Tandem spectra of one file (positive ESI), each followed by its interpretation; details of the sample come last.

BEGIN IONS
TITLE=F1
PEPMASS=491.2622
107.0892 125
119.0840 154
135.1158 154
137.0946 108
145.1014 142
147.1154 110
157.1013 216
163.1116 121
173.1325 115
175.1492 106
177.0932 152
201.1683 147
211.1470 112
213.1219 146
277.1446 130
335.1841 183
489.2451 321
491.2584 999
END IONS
By mass alone: 173.1325 C13H17+, 163.1116 C11H15O+, 157.1013 C12H13+, 145.1014 C11H13+. Retention time: 4.3 min.

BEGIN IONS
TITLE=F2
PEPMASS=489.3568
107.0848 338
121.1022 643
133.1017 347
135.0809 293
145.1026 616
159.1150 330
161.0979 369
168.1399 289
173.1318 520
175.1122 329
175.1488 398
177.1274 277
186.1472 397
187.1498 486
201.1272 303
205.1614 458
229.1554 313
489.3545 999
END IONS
Composition C30H49O5+; not identified further. Retention time: 4.2 min.

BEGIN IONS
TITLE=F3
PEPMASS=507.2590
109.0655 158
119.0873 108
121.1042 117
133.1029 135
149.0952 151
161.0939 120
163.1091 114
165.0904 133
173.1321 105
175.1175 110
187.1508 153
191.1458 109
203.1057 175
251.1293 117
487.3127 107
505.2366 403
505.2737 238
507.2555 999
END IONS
Ion formula probably C27H39O9+. Retention time: 4.1 min.

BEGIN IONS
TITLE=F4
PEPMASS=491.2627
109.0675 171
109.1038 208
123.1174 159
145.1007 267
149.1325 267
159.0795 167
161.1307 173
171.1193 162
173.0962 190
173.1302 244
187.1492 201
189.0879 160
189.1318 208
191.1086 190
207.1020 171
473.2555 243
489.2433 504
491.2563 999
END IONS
By mass alone: 149.1325 C11H17+, 145.1007 C11H13+, 123.1174 C9H15+. Retention time: 4.2 min.

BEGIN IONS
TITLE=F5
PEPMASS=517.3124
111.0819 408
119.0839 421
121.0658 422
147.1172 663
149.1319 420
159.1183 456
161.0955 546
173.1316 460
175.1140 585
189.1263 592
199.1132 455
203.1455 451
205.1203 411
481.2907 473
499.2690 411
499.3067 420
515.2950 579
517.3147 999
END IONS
Ion formula probably C28H46NaO7+. Retention time: 4.1 min.

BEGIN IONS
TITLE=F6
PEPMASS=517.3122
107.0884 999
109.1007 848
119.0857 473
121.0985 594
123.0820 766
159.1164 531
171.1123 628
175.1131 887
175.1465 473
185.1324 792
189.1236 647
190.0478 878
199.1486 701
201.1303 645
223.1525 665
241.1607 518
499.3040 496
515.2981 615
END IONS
Ion formula probably C28H46NaO7+. Retention time: 4.3 min.

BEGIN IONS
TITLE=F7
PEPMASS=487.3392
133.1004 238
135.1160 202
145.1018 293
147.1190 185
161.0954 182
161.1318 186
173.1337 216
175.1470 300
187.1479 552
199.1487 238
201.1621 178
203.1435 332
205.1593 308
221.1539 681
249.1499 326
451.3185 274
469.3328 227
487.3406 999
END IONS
Composition C30H47O5+; not identified further. A better scan would help confirm this. Retention time: 4.5 min.
Annotated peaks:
  m/z 133.1004 C10H13+
  m/z 135.1160 C10H15+
  m/z 145.1018 C11H13+
  m/z 161.0954 C11H13O+
  m/z 161.1318 C12H17+
  m/z 175.1470 C13H19+
  m/z 187.1479 C14H19+
  m/z 199.1487 C15H19+
  m/z 203.1435 C14H19O+
  m/z 205.1593 C14H21O+
  m/z 221.1539 C14H21O2+
  m/z 451.3185 C30H43O3+
  m/z 469.3328 C30H45O4+
  m/z 487.3406 precursor

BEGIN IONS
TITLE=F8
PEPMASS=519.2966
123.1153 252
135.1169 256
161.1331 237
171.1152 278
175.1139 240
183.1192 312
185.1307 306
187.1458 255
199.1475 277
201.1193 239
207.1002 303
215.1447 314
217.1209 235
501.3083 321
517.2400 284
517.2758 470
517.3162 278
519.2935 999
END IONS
Ion formula probably C29H43O8+. A better scan would help confirm this. Retention time: 4.2 min.

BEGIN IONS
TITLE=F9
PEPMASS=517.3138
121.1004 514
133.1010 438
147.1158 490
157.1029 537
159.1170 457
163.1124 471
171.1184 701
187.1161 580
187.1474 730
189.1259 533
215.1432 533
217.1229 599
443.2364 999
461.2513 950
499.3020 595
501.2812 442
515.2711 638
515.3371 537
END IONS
Ion formula probably C28H46NaO7+. A better scan would help confirm this. Retention time: 4.4 min.
Structure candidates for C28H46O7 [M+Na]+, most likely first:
  11% Makisteron-A, CC(CC(O)C(C)(O)C1CCC2(O)C3=CC(=O)C4CC(O)C(O)CC4(C)C3CCC12C)C(C)(C)O
  6% Polyporoid c, CC(C)C(C)CC(O)C(C)(O)C1C(O)CC2(O)C3=CC(=O)C4CC(O)C(O)CC4(C)C3CCC12C
  83% not listed
Annotated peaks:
  m/z 121.1004 C9H13+
  m/z 133.1010 C10H13+
  m/z 147.1158 C11H15+
  m/z 159.1170 C12H15+
  m/z 163.1124 C11H15O+
  m/z 187.1474 C14H19+
  m/z 215.1432 C15H19O+
  m/z 217.1229 C14H17O2+
  m/z 461.2513 C24H38NaO7+
  m/z 499.3020 C28H44NaO6+
  m/z 501.2812 C27H42NaO7+

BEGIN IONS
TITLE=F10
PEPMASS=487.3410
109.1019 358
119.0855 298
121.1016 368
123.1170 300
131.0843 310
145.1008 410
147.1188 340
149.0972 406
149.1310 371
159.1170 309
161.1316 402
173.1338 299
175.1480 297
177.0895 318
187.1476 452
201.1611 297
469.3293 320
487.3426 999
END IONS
Composition C30H47O5+; not identified further. Retention time: 4.4 min.

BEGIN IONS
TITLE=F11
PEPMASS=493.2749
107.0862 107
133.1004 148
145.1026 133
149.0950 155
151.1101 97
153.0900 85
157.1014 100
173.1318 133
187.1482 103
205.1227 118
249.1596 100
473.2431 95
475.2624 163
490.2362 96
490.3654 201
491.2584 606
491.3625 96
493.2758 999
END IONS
Ion formula probably C25H42NaO8+. A better scan would help confirm this. Retention time: 4.1 min.

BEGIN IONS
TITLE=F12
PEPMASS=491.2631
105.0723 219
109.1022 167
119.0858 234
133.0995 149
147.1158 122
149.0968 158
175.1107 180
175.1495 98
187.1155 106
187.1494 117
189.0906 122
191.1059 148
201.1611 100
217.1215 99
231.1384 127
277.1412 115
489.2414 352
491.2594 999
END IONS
By mass alone: 119.0858 C9H11+. Retention time: 4.2 min.

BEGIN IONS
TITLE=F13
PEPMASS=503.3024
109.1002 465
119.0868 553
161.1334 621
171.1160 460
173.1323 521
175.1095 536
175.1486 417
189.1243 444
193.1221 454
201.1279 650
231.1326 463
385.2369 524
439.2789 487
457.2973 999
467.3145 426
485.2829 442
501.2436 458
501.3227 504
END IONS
Ion formula probably C29H43O7+. A better scan would help confirm this. Retention time: 4.4 min.

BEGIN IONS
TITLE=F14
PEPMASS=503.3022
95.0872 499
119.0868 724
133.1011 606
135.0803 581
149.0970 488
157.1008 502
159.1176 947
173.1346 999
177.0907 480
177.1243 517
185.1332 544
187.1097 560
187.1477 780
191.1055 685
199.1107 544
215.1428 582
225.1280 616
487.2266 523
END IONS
Ion formula probably C29H43O7+. A better scan would help confirm this. Retention time: 4.1 min.

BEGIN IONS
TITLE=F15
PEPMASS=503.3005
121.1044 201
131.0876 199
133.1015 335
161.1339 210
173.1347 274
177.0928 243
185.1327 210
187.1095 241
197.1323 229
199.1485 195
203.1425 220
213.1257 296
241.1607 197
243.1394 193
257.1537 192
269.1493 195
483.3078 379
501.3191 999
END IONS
Ion formula probably C29H43O7+. Retention time: 4.3 min.

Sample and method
Sample origin: Atta texana
Mass spectrometer: maXis
Setting: fungus garden layer C
Material: fungus garden
Extract: dichloromethane-methanol (2:1)
Method: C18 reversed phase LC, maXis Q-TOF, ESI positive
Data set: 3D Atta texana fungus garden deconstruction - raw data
Tags: Atta texana, Fungus-growing Atta texana
